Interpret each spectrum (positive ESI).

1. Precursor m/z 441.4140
191.179 | 100 = C14H23+; 423.400 | 87 = C31H51+ (loss of H2O); 233.227 | 73 = C17H29+; 219.211 | 64 = C16H27+; 163.150 | 59; 109.101 | 56 = C8H13+; 177.164 | 54 = C13H21+; 149.133 | 53 = C11H17+; 179.144 | 44 = C12H19O+; 424.400 | 43; 95.085 | 39 = C7H11+; 439.390 | 39; 123.117 | 37 = C9H15+; 247.205 | 35 = C17H27O+
-> Best ion formula, uncertain: C31H53O+. Confidence 0.61. Observed at 668 s.

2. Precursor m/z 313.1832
313.179 | 100 = C20H25O3+ precursor; 295.171 | 25; 277.162 | 11; 207.116 | 9 = C16H15+; 267.171 | 8 = C19H23O+ (loss of CH2O2); 253.132 | 7; 223.111 | 7 = C16H15O+ (loss of C4H10O2); 209.137 | 7; 268.180 | 6; 123.079 | 6 = C8H11O+; 173.135 | 6; 107.084 | 6 = C8H11+; 159.080 | 5 = C11H11O+; 225.131 | 5
-> Best ion formula, uncertain: C20H25O3+. This scan alone may not settle the call. Confidence 0.85. Observed at 670 s.

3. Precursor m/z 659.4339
561.318 | 100 = C35H45O6+ (loss of C7H14); 562.317 | 26; 311.164 | 17 = C20H23O3+; 312.168 | 16; 351.156 | 15 = C22H23O4+; 659.427 | 15 = C42H59O6+ precursor; 193.157 | 14 = C13H21O+; 293.157 | 13; 295.165 | 13; 622.381 | 12; 88.077 | 12; 194.165 | 12; 294.158 | 12; 161.097 | 10 = C11H13O+
-> [M+H]+ of C42H58O6; best candidate, uncertain: Fucoxanthin, CC(=O)OC1CC(C)(C)C(=C=CC(C)=CC=CC(C)=CC=CC=C(C)C=CC=C(C)C(=O)CC23OC2(C)CC(O)CC3(C)C)C(C)(O)C1. This scan alone may not settle the call. Confidence 0.52. Observed at 673 s.
Structure candidates for C42H58O6 [M+H]+, most likely first: Fucoxanthin, CC(=O)OC1CC(C)(C)C(=C=CC(C)=CC=CC(C)=CC=CC=C(C)C=CC=C(C)C(=O)CC23OC2(C)CC(O)CC3(C)C)C(C)(O)C1, p=52%; none of these, p=48%

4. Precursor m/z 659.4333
561.315 | 100 = C35H45O6+ (loss of C7H14); 88.076 | 23; 312.163 | 19; 351.159 | 19 = C22H23O4+; 562.318 | 19; 311.160 | 17 = C20H23O3+; 193.162 | 16; 543.307 | 15 = C35H43O5+; 597.395 | 14 = C40H53O4+ (loss of C2H6O2); 295.164 | 14; 194.163 | 14; 265.158 | 12 = C19H21O+; 293.155 | 11 = C20H21O2+; 659.427 | 10 = C42H59O6+ precursor
-> [M+H]+ of C42H58O6; best candidate, uncertain: Fucoxanthin, CC(=O)OC1CC(C)(C)C(=C=CC(C)=CC=CC(C)=CC=CC=C(C)C=CC=C(C)C(=O)CC23OC2(C)CC(O)CC3(C)C)C(C)(O)C1. This scan alone may not settle the call. Confidence 0.69. Observed at 674 s.
Structure candidates for C42H58O6 [M+H]+, most likely first: Fucoxanthin, CC(=O)OC1CC(C)(C)C(=C=CC(C)=CC=CC(C)=CC=CC=C(C)C=CC=C(C)C(=O)CC23OC2(C)CC(O)CC3(C)C)C(C)(O)C1, p=69%; none of these, p=31%

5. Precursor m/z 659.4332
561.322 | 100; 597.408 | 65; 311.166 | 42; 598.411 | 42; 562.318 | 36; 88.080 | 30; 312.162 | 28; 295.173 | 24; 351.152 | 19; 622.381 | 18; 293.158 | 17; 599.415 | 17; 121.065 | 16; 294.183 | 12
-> Best ion formula, uncertain: C42H59O6+. This scan alone may not settle the call. Some main peaks are unassigned, so the spectrum may be mixed. Observed at 675 s.

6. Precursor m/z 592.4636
395.366 | 100 = C29H47+; 83.085 | 58 = C6H11+; 255.212 | 42 = C19H27+; 396.367 | 32; 139.148 | 31 = C10H19+; 311.272 | 17 = C23H35+; 295.172 | 13; 97.101 | 10 = C7H13+; 297.256 | 8 = C22H33+; 256.214 | 7; 203.179 | 6 = C15H23+; 145.051 | 6 = C6H9O4+; 147.118 | 6 = C11H15+; 81.069 | 5 = C6H9+
-> Likely Stigmasterol glucoside, CCC(C=CC(C)C1CCC2C3CC=C4CC(OC5OC(CO)C(O)C(O)C5O)CCC4(C)C3CCC12C)C(C)C or a close isomer (C35H58O6, [M+NH4]+). Likely class: Steroids and steroid derivatives. Confidence 0.74. Observed at 677 s.

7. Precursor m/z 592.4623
395.366 | 100 = C29H47+; 83.085 | 55 = C6H11+; 255.211 | 45 = C19H27+; 396.370 | 33; 139.149 | 26 = C10H19+; 311.272 | 18 = C23H35+; 256.213 | 10; 97.101 | 9 = C7H13+; 81.069 | 8 = C6H9+; 147.118 | 7 = C11H15+; 297.258 | 7 = C22H33+; 180.088 | 6 = C6H14NO5+; 257.224 | 5 = C19H29+; 295.171 | 5
-> Likely Stigmasterol glucoside, CCC(C=CC(C)C1CCC2C3CC=C4CC(OC5OC(CO)C(O)C(O)C5O)CCC4(C)C3CCC12C)C(C)C or a close isomer (C35H58O6, [M+NH4]+). Confidence 0.74. Observed at 678 s.

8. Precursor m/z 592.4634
395.366 | 100 = C29H47+; 83.085 | 58 = C6H11+; 255.211 | 49 = C19H27+; 396.369 | 35; 139.149 | 33 = C10H19+; 311.274 | 18 = C23H35+; 97.101 | 10 = C7H13+; 201.164 | 8 = C15H21+; 145.050 | 8 = C6H9O4+; 256.215 | 8; 147.116 | 7 = C11H15+; 297.256 | 6 = C22H33+; 161.132 | 5 = C12H17+; 81.070 | 5 = C6H9+
-> Likely Stigmasterol glucoside, CCC(C=CC(C)C1CCC2C3CC=C4CC(OC5OC(CO)C(O)C(O)C5O)CCC4(C)C3CCC12C)C(C)C or a close isomer (C35H58O6, [M+NH4]+). Confidence 0.74. Observed at 679 s.

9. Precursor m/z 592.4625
395.366 | 100 = C29H47+; 83.085 | 50 = C6H11+; 255.211 | 40 = C19H27+; 396.370 | 31; 139.148 | 29 = C10H19+; 311.274 | 15 = C23H35+; 297.258 | 9 = C22H33+; 97.101 | 8 = C7H13+; 145.050 | 7 = C6H9O4+; 256.214 | 7; 81.070 | 6 = C6H9+; 203.180 | 6 = C15H23+; 180.086 | 6 = C6H14NO5+; 161.135 | 5
-> Likely Stigmasterol glucoside, CCC(C=CC(C)C1CCC2C3CC=C4CC(OC5OC(CO)C(O)C(O)C5O)CCC4(C)C3CCC12C)C(C)C or a close isomer (C35H58O6, [M+NH4]+). Likely class: Steroids and steroid derivatives. Confidence 0.74. Observed at 679 s.

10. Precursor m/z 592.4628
395.367 | 100 = C29H47+; 83.085 | 68 = C6H11+; 255.211 | 43 = C19H27+; 396.370 | 34; 139.149 | 33 = C10H19+; 311.273 | 18 = C23H35+; 97.101 | 11 = C7H13+; 81.070 | 9 = C6H9+; 256.214 | 8; 297.257 | 8 = C22H33+; 145.050 | 7 = C6H9O4+; 147.117 | 7 = C11H15+; 180.088 | 6 = C6H14NO5+; 161.132 | 6 = C12H17+
-> Likely Stigmasterol glucoside, CCC(C=CC(C)C1CCC2C3CC=C4CC(OC5OC(CO)C(O)C(O)C5O)CCC4(C)C3CCC12C)C(C)C or a close isomer (C35H58O6, [M+NH4]+). Likely class: Steroids and steroid derivatives. Confidence 0.74. Observed at 680 s.

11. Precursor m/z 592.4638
395.367 | 100 = C29H47+; 83.085 | 64 = C6H11+; 255.211 | 45 = C19H27+; 139.148 | 35 = C10H19+; 396.369 | 33; 311.273 | 20 = C23H35+; 97.101 | 10 = C7H13+; 180.088 | 9 = C6H14NO5+; 256.214 | 8; 297.258 | 8 = C22H33+; 81.070 | 7 = C6H9+; 145.050 | 7 = C6H9O4+; 161.134 | 6 = C12H17+; 201.163 | 6 = C15H21+
-> Likely Stigmasterol glucoside, CCC(C=CC(C)C1CCC2C3CC=C4CC(OC5OC(CO)C(O)C(O)C5O)CCC4(C)C3CCC12C)C(C)C or a close isomer (C35H58O6, [M+NH4]+). Likely class: Steroids and steroid derivatives. Confidence 0.74. Observed at 681 s.

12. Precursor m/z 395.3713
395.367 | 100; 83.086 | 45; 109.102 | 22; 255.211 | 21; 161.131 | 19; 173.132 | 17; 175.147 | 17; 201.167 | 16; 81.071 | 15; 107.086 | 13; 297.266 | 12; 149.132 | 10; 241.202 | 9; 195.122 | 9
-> Best ion formula, uncertain: C29H47+. Possibly formed in the source. Observed at 683 s.

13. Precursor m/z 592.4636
395.366 | 100 = C29H47+; 83.085 | 60 = C6H11+; 255.211 | 42 = C19H27+; 396.370 | 32; 139.149 | 29 = C10H19+; 311.273 | 19 = C23H35+; 97.101 | 11 = C7H13+; 256.215 | 9; 297.257 | 8 = C22H33+; 81.069 | 8 = C6H9+; 145.050 | 8 = C6H9O4+; 147.117 | 7 = C11H15+; 203.179 | 6 = C15H23+; 161.133 | 6 = C12H17+
-> Likely Stigmasterol glucoside, CCC(C=CC(C)C1CCC2C3CC=C4CC(OC5OC(CO)C(O)C(O)C5O)CCC4(C)C3CCC12C)C(C)C or a close isomer (C35H58O6, [M+NH4]+). Likely class: Steroids and steroid derivatives. Confidence 0.74. Observed at 683 s.

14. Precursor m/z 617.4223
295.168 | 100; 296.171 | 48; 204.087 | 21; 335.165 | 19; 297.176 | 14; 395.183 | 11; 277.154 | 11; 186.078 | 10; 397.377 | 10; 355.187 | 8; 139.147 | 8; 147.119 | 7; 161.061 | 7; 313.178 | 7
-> By mass alone: 139.147 C10H19+. No confident formula. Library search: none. Observed at 683 s.

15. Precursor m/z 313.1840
313.180 | 100 = C20H25O3+ precursor; 295.168 | 32; 267.172 | 13 = C19H23O+ (loss of CH2O2); 225.128 | 12 = C16H17O+ (loss of C4H8O2); 123.081 | 10 = C8H11O+; 211.114 | 10; 171.083 | 9; 123.044 | 7 = C7H7O2+; 277.159 | 7 = C20H21O+ (loss of 2 H2O); 199.113 | 7 = C14H15O+; 192.098 | 6; 223.113 | 6 = C16H15O+ (loss of C4H10O2); 212.118 | 6; 285.183 | 6 = C19H25O2+ (loss of CO)
-> Best ion formula, uncertain: C20H25O3+. Confidence 0.74. Observed at 684 s.

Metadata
Source given for the study: eudicotyledons
MS platform: Maxis II q-TOF
Preparation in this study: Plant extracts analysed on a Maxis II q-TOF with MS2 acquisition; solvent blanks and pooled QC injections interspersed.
Material: stem
Dataset: Various plant parts
Keywords: Euphorbia, LC-MS
Accession: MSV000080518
